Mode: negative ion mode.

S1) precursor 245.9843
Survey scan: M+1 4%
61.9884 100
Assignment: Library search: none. Formula candidates: C4H9NO7PS- (55% of fragment height). Elutes at 10.2 min. Energy setting: 53.

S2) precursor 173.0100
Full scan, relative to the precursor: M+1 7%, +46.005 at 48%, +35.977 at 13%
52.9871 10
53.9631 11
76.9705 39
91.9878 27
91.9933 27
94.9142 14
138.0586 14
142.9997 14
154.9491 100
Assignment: Likely inorganic or metal-containing ion. Elutes at 10.2 min. Energy setting: 53.

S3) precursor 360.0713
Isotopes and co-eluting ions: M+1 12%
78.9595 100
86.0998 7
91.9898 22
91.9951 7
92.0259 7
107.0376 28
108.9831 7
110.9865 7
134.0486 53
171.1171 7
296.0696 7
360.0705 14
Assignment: [M-H]- of C11H16N5O7P; best candidate, uncertain: COP(=O)(O)OCC1OC(n2cnc3c(N)ncnc32)C(O)C1O. Class: Purine nucleotides. Elutes at 10.2 min. Energy setting: 53.
Structure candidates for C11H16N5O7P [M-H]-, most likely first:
- COP(=O)(O)OCC1OC(n2cnc3c(N)ncnc32)C(O)C1O, p=0.67
- COP(=O)(O)OC1C(CO)OC(n2cnc3c(N)ncnc32)C1O, p=0.07
- 2'-O-methyladenosine 5'-monophosphate, COC1C(O)C(COP(=O)(O)O)OC1n1cnc2c(N)ncnc21, p=0.03
- not listed, p=0.23

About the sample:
Instrument: Thermo Q Exactive Orbitrap
Run type: pooled QC
This injection: material: Duodenum; treatment group: Quality Control; sample source: Quality Control; chromatography: HILIC; Merck SeQuant ZIC-HILIC (150 x 2.1 mm, 5 µm)
Study: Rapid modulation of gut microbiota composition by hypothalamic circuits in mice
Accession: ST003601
